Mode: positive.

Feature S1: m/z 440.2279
[81.070, 204] (C6H9+)
[95.086, 210] (C7H11+)
[97.065, 221] (C6H9O+)
[99.044, 205] (C5H7O2+)
[107.086, 218] (C8H11+)
[109.065, 226] (C7H9O+)
[115.075, 321] (C6H11O2+)
[121.101, 212] (C9H13+)
[123.080, 197] (C8H11O+)
[149.097, 206] (C10H13O+)
[281.153, 197] (C19H21O2+)
[299.164, 279] (C19H23O3+)
[313.180, 281] (C20H25O3+)
[327.159, 273] (C20H23O4+)
[331.191, 245] (C20H27O4+)
[341.175, 492] (C21H25O4+ loss of CH9NO4)
[345.170, 325] (C20H25O5+ loss of C2H9NO3)
[359.148, 200]
[359.186, 584] (C21H27O5+ loss of CH7NO3)
[363.181, 254] (C20H27O6+ loss of C2H7NO2)
[369.168, 235]
[377.154, 306]
[377.201, 325]
[387.180, 737] (C22H27O6+ loss of 2 H2O + NH3)
[405.152, 294]
[405.194, 999]
[423.160, 253]
[423.209, 491]
Annotation: Likely formula C22H30O8 ([M+NH4]+, ion C22H34NO8+). tR 420 s.

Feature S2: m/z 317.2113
[93.070, 314] (C7H9+)
[107.085, 229] (C8H11+)
[111.081, 448] (C7H11O+)
[119.086, 219] (C9H11+)
[133.101, 203] (C10H13+)
[145.101, 241] (C11H13+)
[147.081, 229] (C10H11O+)
[157.101, 256] (C12H13+)
[159.117, 222] (C12H15+)
[169.101, 208] (C13H13+)
[171.117, 254] (C13H15+)
[173.133, 210] (C13H17+)
[183.117, 218] (C14H15+)
[189.128, 204] (C13H17O+)
[197.133, 907] (C15H17+)
[207.138, 305] (C13H19O2+)
[211.149, 219] (C16H19+)
[215.143, 246] (C15H19O+)
[239.143, 390] (C17H19O+ loss of C3H10O2)
[239.180, 215] (C18H23+ loss of C2H6O3)
[243.116, 245]
[257.128, 545]
[257.154, 256] (C17H21O2+ loss of C3H8O)
[272.042, 272]
[285.124, 999]
[299.165, 354]
[299.201, 933] (C20H27O2+ loss of H2O)
[317.213, 703] (C20H29O3+ precursor)
Annotation: Ion formula C20H29O3+; adduct and structure open. tR 429 s.

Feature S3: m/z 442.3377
[95.049, 20]
[97.065, 24]
[99.044, 25]
[99.080, 44] (C6H11O+)
[101.096, 37]
[115.075, 103] (C6H11O2+)
[117.091, 999] (C6H13O2+)
[123.080, 21]
[175.133, 442] (C9H19O3+)
[233.175, 132] (C12H25O4+)
[251.185, 55] (C12H27O5+)
[291.217, 22]
[309.227, 22]
[343.191, 24]
[361.162, 21]
[361.204, 23]
[379.175, 23]
[389.199, 38]
[407.160, 38]
[407.207, 38]
[425.178, 24]
[425.311, 140] (C21H45O8+ loss of NH3)
Annotation: [M+NH4]+ of C21H44O8, probably PPG (7), CC(O)COC(C)COC(C)COC(C)COC(C)COC(C)COC(C)CO. Likely class: Organooxygen compounds. tR 425 s.
Chance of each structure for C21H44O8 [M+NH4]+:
PPG (7), CC(O)COC(C)COC(C)COC(C)COC(C)COC(C)COC(C)CO: 0.74
CC(O)COCC(C)OCC(C)OCC(C)OCC(C)OCC(C)OCC(C)O: 0.04
something else: 0.22

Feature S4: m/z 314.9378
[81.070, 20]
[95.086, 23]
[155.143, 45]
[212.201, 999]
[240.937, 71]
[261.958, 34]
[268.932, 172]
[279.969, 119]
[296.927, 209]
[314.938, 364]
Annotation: Ion formula probably C13H6Cl3O3+. A better scan would help confirm this. Some main peaks are unassigned, so the spectrum may be mixed. tR 436 s.

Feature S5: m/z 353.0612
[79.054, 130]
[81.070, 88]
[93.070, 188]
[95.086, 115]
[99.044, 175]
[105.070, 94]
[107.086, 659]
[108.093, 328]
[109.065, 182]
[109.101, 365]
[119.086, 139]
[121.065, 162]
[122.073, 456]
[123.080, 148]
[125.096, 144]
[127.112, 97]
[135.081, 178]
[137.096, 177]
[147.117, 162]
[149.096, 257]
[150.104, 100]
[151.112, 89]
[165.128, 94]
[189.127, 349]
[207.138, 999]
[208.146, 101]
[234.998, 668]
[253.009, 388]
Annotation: Low-mass fragments fit 151.112 C10H15O+, 149.096 C10H13O+, 147.117 C11H15+, 137.096 C9H13O+, 135.081 C9H11O+, 127.112 C8H15O+, 125.096 C8H13O+, 123.080 C8H11O+, 121.065 C8H9O+, 119.086 C9H11+, 109.101 C8H13+, 109.065 C7H9O+, 107.086 C8H11+, 105.070 C8H9+, 99.044 C5H7O2+, 95.086 C7H11+, 93.070 C7H9+, 81.070 C6H9+, 79.054 C6H7+. tR 423 s.

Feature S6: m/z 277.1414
[105.018, 70] (C3H5O4+)
[105.070, 35]
[107.085, 40] (C8H11+)
[109.065, 27]
[119.085, 30]
[121.101, 32]
[123.080, 27]
[129.018, 101] (C5H5O4+)
[131.086, 29]
[133.050, 166] (C5H9O4+)
[133.101, 30]
[135.080, 28]
[139.003, 25]
[145.102, 31]
[149.096, 39] (C10H13O+)
[157.050, 931] (C7H9O4+)
[157.101, 36]
[159.117, 29]
[171.117, 31]
[189.128, 33]
[199.111, 27]
[203.091, 28]
[213.128, 26]
[217.122, 53] (C14H17O2+ loss of H5NaO2)
[231.138, 51]
[259.133, 72]
[259.169, 43]
[277.141, 999] (C14H22NaO4+ precursor)
Annotation: Likely formula C14H22O4 ([M+Na]+, ion C14H22NaO4+). A better scan would help confirm this. tR 425 s.

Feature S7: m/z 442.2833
[89.060, 83] (C4H9O2+)
[99.044, 188] (C5H7O2+)
[99.080, 54] (C6H11O+)
[101.096, 34]
[115.075, 98] (C6H11O2+)
[117.091, 999] (C6H13O2+)
[133.086, 53] (C6H13O3+)
[175.133, 420] (C9H19O3+)
[233.175, 158] (C12H25O4+)
[251.185, 67] (C12H27O5+)
[291.217, 24]
[425.311, 140]
Annotation: Ion formula probably C20H44NO7S+. Another ion of the same compound would help confirm this. tR 432 s.

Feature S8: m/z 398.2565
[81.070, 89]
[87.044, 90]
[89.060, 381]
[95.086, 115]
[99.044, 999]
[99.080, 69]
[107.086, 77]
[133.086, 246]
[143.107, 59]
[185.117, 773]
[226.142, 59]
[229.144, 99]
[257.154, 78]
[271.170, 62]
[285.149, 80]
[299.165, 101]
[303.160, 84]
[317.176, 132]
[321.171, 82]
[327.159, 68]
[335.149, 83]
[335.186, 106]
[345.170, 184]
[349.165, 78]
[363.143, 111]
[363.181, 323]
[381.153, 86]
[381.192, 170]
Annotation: Low-mass fragments fit 143.107 C8H15O2+, 133.086 C6H13O3+, 107.086 C8H11+, 99.080 C6H11O+, 99.044 C5H7O2+, 95.086 C7H11+, 89.060 C4H9O2+, 87.044 C4H7O2+, 81.070 C6H9+. Commonly read as 133.086 (polyethylene glycol unit), 89.060 (polyethylene glycol unit), though other structures fit. tR 432 s.

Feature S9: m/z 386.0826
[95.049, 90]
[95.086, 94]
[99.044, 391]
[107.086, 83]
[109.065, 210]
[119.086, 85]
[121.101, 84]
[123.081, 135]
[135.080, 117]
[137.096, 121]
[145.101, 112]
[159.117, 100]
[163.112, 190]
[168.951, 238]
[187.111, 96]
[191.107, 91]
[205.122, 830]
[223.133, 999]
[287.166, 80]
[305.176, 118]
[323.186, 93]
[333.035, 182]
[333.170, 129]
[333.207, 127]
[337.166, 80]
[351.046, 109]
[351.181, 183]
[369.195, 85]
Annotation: Mass differences fit H2O + NH3 to 351.046. Low-mass fragments fit 163.112 C11H15O+, 159.117 C12H15+, 145.101 C11H13+, 137.096 C9H13O+, 135.080 C9H11O+, 123.081 C8H11O+, 121.101 C9H13+, 119.086 C9H11+, 109.065 C7H9O+, 107.086 C8H11+, 99.044 C5H7O2+, 95.086 C7H11+, 95.049 C6H7O+. Formula candidates: C10H22NNaO11P+ (score 0.14, explains 71%). tR 433 s.

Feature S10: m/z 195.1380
[81.070, 137] (C6H9+)
[89.060, 144]
[91.054, 140] (C7H7+)
[93.070, 437] (C7H9+)
[95.049, 640] (C6H7O+)
[95.086, 274] (C7H11+)
[105.070, 133] (C8H9+ loss of C4H10O2)
[107.086, 621] (C8H11+ loss of C4H8O2)
[109.065, 149] (C7H9O+ loss of C5H10O)
[109.101, 260] (C8H13+ loss of C4H6O2)
[119.086, 352] (C9H11+ loss of C3H8O2)
[121.101, 312] (C9H13+ loss of C3H6O2)
[123.080, 138] (C8H11O+ loss of C4H8O)
[131.086, 196] (C10H11+ loss of C2H8O2)
[133.101, 290] (C10H13+ loss of C2H6O2)
[135.081, 265] (C9H11O+ loss of C3H8O)
[135.117, 606] (C10H15+ loss of C2H4O2)
[137.096, 600] (C9H13O+ loss of C3H6O)
[149.096, 209] (C10H13O+ loss of C2H6O)
[149.133, 239] (C11H17+ loss of CH2O2)
[151.112, 173] (C10H15O+ loss of C2H4O)
[153.091, 165] (C9H13O2+ loss of C3H6)
[153.127, 134] (C10H17O+ loss of C2H2O)
[159.117, 494] (C12H15+ loss of 2 H2O)
[163.039, 999]
[177.091, 285]
[177.127, 617] (C12H17O+ loss of H2O)
[195.137, 950] (C12H19O2+ precursor)
Annotation: Ion formula C12H19O2+; adduct and structure open. tR 436 s.

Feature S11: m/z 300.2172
[81.070, 155] (C6H9+)
[83.049, 222] (C5H7O+)
[93.070, 185] (C7H9+)
[95.086, 208] (C7H11+)
[98.060, 197]
[99.044, 605] (C5H7O2+)
[105.070, 155] (C8H9+)
[107.086, 190] (C8H11+)
[109.065, 262] (C7H9O+)
[109.101, 159] (C8H13+)
[111.044, 319] (C6H7O2+)
[111.117, 218] (C8H15+)
[119.086, 192] (C9H11+)
[121.101, 212] (C9H13+)
[123.081, 220] (C8H11O+)
[133.101, 172] (C10H13+)
[137.096, 155] (C9H13O+)
[144.066, 636]
[159.117, 197] (C12H15+)
[165.091, 169] (C10H13O2+)
[187.112, 156] (C13H15O+)
[205.122, 324] (C13H17O2+ loss of C3H13NO2)
[219.138, 428] (C14H19O2+ loss of C2H11NO2)
[223.133, 263] (C13H19O3+ loss of C3H11NO)
[237.149, 393] (C14H21O3+ loss of C2H9NO)
[247.133, 290]
[265.144, 723]
[283.154, 999]
Annotation: Ion formula probably C16H30NO4+. A better scan would help confirm this. tR 424 s.

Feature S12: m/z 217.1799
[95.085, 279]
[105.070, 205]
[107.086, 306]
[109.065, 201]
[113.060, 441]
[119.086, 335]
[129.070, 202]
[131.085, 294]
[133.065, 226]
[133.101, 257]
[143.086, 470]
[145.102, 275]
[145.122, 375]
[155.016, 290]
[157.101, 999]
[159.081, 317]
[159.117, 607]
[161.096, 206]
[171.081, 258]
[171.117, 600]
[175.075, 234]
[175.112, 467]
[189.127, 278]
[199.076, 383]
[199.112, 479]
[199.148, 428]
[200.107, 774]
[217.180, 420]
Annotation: Likely formula C12H24O3 ([M+H]+, ion C12H25O3+). Some main peaks are unassigned, so the spectrum may be mixed. tR 434 s.

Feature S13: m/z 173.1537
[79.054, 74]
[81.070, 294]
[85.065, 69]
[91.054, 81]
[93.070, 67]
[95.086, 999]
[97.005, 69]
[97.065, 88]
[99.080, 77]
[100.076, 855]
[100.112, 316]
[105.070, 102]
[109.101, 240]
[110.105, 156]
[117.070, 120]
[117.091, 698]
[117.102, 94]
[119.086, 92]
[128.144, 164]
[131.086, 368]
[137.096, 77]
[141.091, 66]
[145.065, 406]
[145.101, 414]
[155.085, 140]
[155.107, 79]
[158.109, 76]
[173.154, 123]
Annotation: Likely formula C10H20O2 ([M+H]+, ion C10H21O2+). tR 420 s.

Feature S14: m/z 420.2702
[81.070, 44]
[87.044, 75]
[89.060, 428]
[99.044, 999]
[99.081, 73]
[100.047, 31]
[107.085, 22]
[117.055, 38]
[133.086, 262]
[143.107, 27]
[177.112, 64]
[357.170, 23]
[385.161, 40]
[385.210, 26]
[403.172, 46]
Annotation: Low-mass fragments fit 133.086 C6H13O3+, 99.081 C6H11O+, 99.044 C5H7O2+, 89.060 C4H9O2+, 87.044 C4H7O2+. Commonly read as 133.086 (polyethylene glycol unit), 89.060 (polyethylene glycol unit), though other structures fit. tR 429 s.

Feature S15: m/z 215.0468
[81.070, 125] (C6H9+)
[91.054, 93] (C7H7+)
[95.049, 97] (C6H7O+)
[95.086, 192] (C7H11+)
[98.984, 93] (H4O4P+)
[105.070, 56] (C8H9+)
[107.049, 84] (C7H7O+)
[107.085, 59] (C8H11+)
[109.101, 81]
[115.054, 171] (C9H7+ loss of H5O4P)
[117.070, 183] (C9H9+ loss of H3PO4)
[119.086, 104] (C9H11+ loss of HO4P)
[123.081, 49] (C8H11O+ loss of CHO3P)
[133.101, 68]
[135.081, 45] (C9H11O+ loss of HPO3)
[137.096, 83]
[155.086, 208]
[161.133, 125]
[169.101, 61]
[173.096, 149]
[175.016, 999] (C6H8O4P+ loss of C3H4)
[179.144, 82]
[187.016, 894] (C7H8O4P+ loss of C2H4)
[187.112, 52]
[197.036, 49] (C9H10O3P+ loss of H2O)
[197.096, 60]
[205.026, 128]
[215.047, 667] (C9H12O4P+ precursor)
Annotation: Likely formula C9H11O4P ([M+H]+, ion C9H12O4P+). tR 435 s.

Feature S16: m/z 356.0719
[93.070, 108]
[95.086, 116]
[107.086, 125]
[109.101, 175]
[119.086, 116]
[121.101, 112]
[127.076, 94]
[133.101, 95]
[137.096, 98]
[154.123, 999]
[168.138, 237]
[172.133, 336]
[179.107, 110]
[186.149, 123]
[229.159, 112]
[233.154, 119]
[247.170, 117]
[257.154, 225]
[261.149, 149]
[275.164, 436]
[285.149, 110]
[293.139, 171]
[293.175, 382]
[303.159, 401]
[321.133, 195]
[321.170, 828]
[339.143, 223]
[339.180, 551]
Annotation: Low-mass fragments fit 154.123 C9H16NO+, 137.096 C9H13O+, 133.101 C10H13+, 127.076 C7H11O2+, 121.101 C9H13+, 119.086 C9H11+, 109.101 C8H13+, 107.086 C8H11+, 95.086 C7H11+, 93.070 C7H9+. tR 418 s.

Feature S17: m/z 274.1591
[91.054, 20]
[112.076, 25]
[131.086, 999] (C10H11+)
[144.081, 575] (C10H10N+)
[175.016, 55]
[176.019, 52]
[187.016, 55]
[188.019, 68]
[215.047, 46]
[216.050, 139]
[239.163, 22]
[274.159, 505] (C20H20N+ precursor)
Annotation: Likely formula C20H19N ([M+H]+, ion C20H20N+). tR 436 s.

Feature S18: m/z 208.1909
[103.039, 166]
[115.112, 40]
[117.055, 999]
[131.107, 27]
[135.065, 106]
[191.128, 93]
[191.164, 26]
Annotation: Ion formula probably C10H26NO3+. A better scan would help confirm this. Some main peaks are unassigned, so the spectrum may be mixed. tR 422 s.

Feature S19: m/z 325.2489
[81.070, 250] (C6H9+)
[85.065, 201] (C5H9O+)
[91.054, 229] (C7H7+)
[93.070, 208] (C7H9+)
[95.086, 208] (C7H11+)
[105.070, 201] (C8H9+)
[107.086, 175] (C8H11+)
[119.086, 420] (C9H11+)
[121.101, 258] (C9H13+)
[123.081, 175] (C8H11O+)
[133.101, 306] (C10H13+)
[135.117, 234] (C10H15+)
[145.101, 214] (C11H13+)
[147.117, 367] (C11H15+)
[161.096, 276] (C11H13O+)
[163.112, 182] (C11H15O+)
[171.117, 244] (C13H15+)
[175.112, 318] (C12H15O+)
[189.128, 210]
[227.180, 223] (C17H23+ loss of CH10N2O3)
[237.164, 271]
[255.175, 589]
[272.201, 423] (C18H26NO+ loss of 2 H2O + NH3)
[273.185, 999]
[290.212, 726] (C18H28NO2+ loss of H2O + NH3)
[291.196, 266]
[307.154, 270]
[325.252, 334] (C18H33N2O3+ precursor)
Annotation: Likely formula C18H32N2O3 ([M+H]+, ion C18H33N2O3+). A better scan would help confirm this. tR 423 s.

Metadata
Source given for the study: environmental samples
MS platform: Q Exactive
Study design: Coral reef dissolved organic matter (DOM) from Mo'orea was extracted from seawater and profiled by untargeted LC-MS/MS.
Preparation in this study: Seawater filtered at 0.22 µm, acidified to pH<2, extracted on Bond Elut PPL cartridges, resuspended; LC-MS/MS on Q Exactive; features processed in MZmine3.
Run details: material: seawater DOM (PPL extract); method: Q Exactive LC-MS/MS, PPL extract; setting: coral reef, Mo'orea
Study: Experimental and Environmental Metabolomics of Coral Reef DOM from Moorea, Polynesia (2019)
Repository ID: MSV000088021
